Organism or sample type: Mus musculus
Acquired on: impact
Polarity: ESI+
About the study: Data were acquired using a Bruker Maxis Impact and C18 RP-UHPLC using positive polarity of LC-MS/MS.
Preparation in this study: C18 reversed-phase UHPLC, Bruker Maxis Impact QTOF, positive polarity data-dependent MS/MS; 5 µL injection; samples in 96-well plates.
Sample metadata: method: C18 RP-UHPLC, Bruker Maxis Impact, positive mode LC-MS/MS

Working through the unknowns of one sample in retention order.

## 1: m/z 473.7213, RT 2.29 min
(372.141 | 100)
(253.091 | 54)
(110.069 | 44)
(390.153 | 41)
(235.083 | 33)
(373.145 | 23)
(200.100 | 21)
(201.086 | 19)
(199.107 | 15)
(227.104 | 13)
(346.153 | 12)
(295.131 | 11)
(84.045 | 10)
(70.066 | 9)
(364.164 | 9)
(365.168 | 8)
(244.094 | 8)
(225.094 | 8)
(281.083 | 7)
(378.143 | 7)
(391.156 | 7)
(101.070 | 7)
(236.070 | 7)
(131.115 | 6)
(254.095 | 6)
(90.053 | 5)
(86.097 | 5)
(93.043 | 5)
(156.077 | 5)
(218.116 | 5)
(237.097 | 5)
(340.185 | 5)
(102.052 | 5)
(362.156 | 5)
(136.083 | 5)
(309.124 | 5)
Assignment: Low-mass fragments fit 101.070 C4H9N2O+, 86.097 C5H12N+. No confident formula. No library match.

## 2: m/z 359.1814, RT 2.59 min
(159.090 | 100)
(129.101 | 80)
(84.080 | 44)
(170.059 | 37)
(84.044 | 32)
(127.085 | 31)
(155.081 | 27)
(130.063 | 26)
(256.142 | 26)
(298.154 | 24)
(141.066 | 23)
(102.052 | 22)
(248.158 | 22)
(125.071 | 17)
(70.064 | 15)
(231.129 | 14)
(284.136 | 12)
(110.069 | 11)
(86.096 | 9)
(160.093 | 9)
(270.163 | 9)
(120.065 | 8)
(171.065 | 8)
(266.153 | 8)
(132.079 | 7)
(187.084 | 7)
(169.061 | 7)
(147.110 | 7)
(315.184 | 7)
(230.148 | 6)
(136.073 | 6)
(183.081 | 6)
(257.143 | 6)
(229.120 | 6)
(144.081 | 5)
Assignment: Low-mass fragments fit 155.081 C7H11N2O2+, 144.081 C10H10N+, 129.101 C6H13N2O+, 125.071 C6H9N2O+, 120.065 C4H10NO3+, 86.096 C5H12N+, 84.080 C5H10N+, 84.044 C4H6NO+. Often a marker: 84.080 (lysine or pipecolate immonium), 84.044 (glutamate or glutamine fragment); isomers are possible. No confident formula. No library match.

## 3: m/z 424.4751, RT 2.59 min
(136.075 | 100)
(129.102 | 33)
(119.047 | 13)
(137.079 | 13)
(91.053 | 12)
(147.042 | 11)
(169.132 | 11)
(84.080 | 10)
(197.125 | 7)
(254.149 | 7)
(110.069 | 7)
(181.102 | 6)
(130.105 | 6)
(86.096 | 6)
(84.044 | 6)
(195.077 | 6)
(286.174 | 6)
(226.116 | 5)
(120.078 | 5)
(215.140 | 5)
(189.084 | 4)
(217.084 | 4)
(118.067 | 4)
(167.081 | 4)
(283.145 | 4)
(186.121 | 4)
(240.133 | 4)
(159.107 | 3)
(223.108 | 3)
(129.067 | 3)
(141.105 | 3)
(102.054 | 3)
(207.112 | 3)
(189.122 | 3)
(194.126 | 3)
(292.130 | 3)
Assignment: Low-mass fragments fit 129.102 C6H13N2O+, 86.096 C5H12N+, 84.080 C5H10N+, 84.044 C4H6NO+. No confident formula. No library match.

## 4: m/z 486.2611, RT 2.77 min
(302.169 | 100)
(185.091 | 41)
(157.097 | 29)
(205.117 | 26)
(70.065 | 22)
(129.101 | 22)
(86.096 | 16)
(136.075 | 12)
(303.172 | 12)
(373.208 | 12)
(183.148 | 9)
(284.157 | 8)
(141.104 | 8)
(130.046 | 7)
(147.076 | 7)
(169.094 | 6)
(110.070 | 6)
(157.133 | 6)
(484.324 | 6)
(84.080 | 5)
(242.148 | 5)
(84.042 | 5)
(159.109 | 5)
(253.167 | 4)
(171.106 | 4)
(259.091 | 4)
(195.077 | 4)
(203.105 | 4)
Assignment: Low-mass fragments fit 157.133 C8H17N2O+, 157.097 C7H13N2O2+, 136.075 C8H10NO+, 86.096 C5H12N+, 84.080 C5H10N+, 70.065 C4H8N+. Often a marker: 86.096 (leucine or isoleucine immonium), 70.065 (proline immonium); isomers are possible. No confident formula. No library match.

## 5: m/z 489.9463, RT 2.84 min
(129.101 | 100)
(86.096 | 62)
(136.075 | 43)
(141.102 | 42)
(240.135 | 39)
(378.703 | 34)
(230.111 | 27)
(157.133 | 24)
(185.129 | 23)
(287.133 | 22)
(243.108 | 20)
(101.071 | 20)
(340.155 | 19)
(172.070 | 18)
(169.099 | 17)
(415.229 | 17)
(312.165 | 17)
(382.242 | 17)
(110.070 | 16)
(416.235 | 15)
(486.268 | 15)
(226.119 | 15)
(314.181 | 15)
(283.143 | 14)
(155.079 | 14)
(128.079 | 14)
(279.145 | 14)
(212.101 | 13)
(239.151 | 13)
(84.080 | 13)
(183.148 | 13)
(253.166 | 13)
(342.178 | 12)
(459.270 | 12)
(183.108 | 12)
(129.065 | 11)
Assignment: Low-mass fragments fit 157.133 C8H17N2O+, 141.102 C7H13N2O+, 129.101 C6H13N2O+, 129.065 C5H9N2O2+, 101.071 C4H9N2O+, 86.096 C5H12N+, 84.080 C5H10N+. Often a marker: 86.096 (leucine or isoleucine immonium); isomers are possible. No confident formula. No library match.

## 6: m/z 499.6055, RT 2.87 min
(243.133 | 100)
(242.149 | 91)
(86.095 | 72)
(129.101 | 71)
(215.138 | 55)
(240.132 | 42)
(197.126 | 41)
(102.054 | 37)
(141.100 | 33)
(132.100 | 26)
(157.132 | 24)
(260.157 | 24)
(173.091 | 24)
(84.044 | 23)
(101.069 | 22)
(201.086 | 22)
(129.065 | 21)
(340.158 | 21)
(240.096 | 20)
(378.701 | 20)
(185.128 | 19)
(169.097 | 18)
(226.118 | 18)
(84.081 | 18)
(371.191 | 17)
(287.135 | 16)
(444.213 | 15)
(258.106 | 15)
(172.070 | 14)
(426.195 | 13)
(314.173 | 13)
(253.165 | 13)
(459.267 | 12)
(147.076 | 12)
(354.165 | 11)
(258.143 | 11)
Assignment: Low-mass fragments fit 173.091 C7H13N2O3+, 172.070 C6H10N3O3+, 169.097 C8H13N2O2+, 147.076 C5H11N2O3+, 129.065 C5H9N2O2+, 102.054 C4H8NO2+, 84.081 C5H10N+, 84.044 C4H6NO+. Often a marker: 84.081 (lysine or pipecolate immonium), 84.044 (glutamate or glutamine fragment); isomers are possible. No confident formula. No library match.

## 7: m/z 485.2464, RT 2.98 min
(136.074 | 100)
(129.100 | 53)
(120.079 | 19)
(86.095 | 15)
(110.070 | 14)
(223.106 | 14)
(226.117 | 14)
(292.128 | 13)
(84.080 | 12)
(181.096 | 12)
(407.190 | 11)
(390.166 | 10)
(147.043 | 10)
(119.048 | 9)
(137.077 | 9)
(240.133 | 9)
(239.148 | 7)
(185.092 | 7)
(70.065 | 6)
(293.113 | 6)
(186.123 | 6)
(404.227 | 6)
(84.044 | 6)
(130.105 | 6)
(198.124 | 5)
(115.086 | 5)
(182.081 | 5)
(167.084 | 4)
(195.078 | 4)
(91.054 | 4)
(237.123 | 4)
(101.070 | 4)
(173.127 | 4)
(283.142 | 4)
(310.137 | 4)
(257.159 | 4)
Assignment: Low-mass fragments fit 86.095 C5H12N+, 84.080 C5H10N+, 84.044 C4H6NO+, 70.065 C4H8N+. No confident formula. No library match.

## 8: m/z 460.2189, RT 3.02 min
(127.085 | 100) = C6H11N2O+
(175.089 | 48)
(129.100 | 33)
(155.081 | 27) = C7H11N2O2+
(256.144 | 25) = C15H18N3O+
(159.090 | 23)
(284.135 | 16) = C13H20N2O5+•
(248.159 | 14) = C10H22N3O4+
(104.052 | 14)
(424.196 | 11) = C22H26N5O4+ (2 H2O lost)
(298.154 | 11) = C17H20N3O2+
(84.080 | 9) = C5H10N+
(203.083 | 9)
(125.070 | 8) = C6H9N2O+
(128.088 | 8)
(130.065 | 8) = C9H8N+
(315.180 | 8) = C17H23N4O2+
(170.061 | 7)
(188.074 | 7)
(233.094 | 7) = C17H13O+
(70.064 | 6) = C4H8N+
(266.112 | 6) = C12H16N3O4+
(176.093 | 6)
(341.157 | 6)
(412.231 | 5)
(187.069 | 5)
(425.198 | 4)
(120.079 | 4)
(285.138 | 4)
(147.113 | 4)
(230.150 | 4)
(442.208 | 4)
(261.089 | 4)
(257.144 | 4)
(86.095 | 4)
(434.237 | 4)
Assignment: Best ion formula, uncertain: C22H30N5O6+. (p = 0.64)

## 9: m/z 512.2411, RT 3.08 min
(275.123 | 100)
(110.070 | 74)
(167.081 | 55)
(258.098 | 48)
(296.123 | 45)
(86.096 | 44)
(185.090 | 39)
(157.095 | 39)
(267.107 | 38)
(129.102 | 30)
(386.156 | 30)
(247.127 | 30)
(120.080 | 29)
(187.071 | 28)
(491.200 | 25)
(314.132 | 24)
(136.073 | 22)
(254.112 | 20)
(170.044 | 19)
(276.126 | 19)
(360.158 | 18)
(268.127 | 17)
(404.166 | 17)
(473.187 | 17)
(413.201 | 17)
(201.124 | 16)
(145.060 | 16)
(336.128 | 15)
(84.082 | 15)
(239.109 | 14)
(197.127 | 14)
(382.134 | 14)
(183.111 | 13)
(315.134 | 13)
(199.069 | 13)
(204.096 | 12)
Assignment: Low-mass fragments fit 167.081 C8H11N2O2+, 145.060 C5H9N2O3+, 129.102 C6H13N2O+, 110.070 C5H8N3+, 86.096 C5H12N+. Often a marker: 110.070 (histidine immonium), 86.096 (leucine or isoleucine immonium); isomers are possible. No confident formula. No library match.

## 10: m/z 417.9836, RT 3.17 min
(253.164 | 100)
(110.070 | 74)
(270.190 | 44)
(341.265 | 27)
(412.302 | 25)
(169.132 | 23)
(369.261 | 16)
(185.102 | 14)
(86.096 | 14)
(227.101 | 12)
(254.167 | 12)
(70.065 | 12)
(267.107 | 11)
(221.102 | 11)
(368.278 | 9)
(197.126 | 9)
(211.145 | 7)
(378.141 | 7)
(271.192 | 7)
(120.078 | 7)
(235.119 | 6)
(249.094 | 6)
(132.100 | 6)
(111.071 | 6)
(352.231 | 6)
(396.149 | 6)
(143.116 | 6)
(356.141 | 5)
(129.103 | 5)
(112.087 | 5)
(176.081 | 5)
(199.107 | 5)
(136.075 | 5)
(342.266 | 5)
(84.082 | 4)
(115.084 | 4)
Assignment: Low-mass fragments fit 86.096 C5H12N+, 70.065 C4H8N+. No confident formula. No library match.

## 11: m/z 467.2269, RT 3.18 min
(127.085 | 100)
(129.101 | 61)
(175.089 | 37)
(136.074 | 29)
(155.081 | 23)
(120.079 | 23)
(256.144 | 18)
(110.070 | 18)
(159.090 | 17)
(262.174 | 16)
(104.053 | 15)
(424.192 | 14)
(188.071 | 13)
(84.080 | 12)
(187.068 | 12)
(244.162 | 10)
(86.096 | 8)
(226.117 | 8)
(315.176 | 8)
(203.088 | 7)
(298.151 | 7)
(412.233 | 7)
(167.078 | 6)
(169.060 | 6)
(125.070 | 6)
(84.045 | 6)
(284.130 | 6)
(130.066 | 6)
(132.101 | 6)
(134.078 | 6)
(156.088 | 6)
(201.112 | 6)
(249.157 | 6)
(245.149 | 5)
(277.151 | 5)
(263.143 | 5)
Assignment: Low-mass fragments fit 169.060 C7H9N2O3+, 155.081 C7H11N2O2+, 129.101 C6H13N2O+, 86.096 C5H12N+, 84.080 C5H10N+. No confident formula. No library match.

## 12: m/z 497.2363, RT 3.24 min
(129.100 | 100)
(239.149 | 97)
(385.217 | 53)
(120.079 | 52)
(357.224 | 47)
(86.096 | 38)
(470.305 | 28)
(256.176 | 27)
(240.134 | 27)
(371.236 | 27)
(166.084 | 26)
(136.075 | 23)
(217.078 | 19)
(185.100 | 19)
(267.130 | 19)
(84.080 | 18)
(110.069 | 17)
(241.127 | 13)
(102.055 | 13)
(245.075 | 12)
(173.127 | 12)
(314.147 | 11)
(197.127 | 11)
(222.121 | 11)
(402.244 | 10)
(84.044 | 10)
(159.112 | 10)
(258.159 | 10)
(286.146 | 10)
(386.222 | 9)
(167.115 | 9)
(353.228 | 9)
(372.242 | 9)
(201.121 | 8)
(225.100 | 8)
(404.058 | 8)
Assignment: Low-mass fragments fit 159.112 C7H15N2O2+, 136.075 C8H10NO+, 102.055 C4H8NO2+, 86.096 C5H12N+, 84.080 C5H10N+, 84.044 C4H6NO+. Often a marker: 136.075 (tyrosine immonium), 86.096 (leucine or isoleucine immonium), 84.080 (lysine or pipecolate immonium); isomers are possible. No confident formula. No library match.

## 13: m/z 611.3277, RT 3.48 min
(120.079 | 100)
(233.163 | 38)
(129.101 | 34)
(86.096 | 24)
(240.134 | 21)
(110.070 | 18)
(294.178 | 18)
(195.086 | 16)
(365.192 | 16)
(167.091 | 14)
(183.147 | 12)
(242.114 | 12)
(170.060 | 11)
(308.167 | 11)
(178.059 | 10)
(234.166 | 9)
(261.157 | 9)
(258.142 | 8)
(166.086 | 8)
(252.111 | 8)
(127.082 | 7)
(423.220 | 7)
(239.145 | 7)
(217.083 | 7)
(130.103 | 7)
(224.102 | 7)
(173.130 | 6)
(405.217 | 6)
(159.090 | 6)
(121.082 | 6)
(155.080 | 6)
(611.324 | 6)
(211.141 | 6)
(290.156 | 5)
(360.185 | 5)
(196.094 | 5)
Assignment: Low-mass fragments fit 167.091 C6H15O5+, 166.086 C9H12NO2+, 159.090 C10H11N2+, 86.096 C5H12N+. Often a marker: 86.096 (leucine or isoleucine immonium); isomers are possible. No confident formula. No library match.

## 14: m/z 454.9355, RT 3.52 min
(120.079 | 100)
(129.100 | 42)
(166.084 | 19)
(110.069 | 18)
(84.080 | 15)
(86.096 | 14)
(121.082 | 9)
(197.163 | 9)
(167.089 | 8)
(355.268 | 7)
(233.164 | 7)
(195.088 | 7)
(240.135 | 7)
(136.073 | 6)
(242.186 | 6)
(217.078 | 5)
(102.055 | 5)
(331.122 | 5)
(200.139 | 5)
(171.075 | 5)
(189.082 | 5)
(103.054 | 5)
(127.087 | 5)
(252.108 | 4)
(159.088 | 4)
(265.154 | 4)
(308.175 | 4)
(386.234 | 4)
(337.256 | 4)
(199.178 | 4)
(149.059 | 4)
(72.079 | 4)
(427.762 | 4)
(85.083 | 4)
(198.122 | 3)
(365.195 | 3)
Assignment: Low-mass fragments fit 102.055 C4H8NO2+, 86.096 C5H12N+, 84.080 C5H10N+. No confident formula. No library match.

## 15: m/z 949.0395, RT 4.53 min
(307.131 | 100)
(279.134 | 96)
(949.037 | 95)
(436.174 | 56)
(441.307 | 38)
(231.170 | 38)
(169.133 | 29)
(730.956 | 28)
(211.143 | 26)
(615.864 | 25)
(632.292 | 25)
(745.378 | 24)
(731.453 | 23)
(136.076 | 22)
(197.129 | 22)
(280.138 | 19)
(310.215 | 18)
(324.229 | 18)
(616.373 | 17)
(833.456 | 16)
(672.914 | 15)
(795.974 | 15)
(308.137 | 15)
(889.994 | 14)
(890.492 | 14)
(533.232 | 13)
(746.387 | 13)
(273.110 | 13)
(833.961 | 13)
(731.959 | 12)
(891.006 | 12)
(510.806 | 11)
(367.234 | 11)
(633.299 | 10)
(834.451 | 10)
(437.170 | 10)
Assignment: Low-mass fragments fit 169.133 C9H17N2O+, 136.076 C8H10NO+. Often a marker: 136.076 (tyrosine immonium); isomers are possible. No confident formula. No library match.

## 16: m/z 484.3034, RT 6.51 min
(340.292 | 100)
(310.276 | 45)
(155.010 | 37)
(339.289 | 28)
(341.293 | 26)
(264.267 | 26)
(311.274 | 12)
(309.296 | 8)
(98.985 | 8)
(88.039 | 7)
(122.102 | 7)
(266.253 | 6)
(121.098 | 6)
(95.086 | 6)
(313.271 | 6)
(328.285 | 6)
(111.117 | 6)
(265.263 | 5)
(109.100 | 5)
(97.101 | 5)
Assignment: Low-mass fragments fit 111.117 C8H15+, 88.039 C3H6NO2+. No confident formula. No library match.
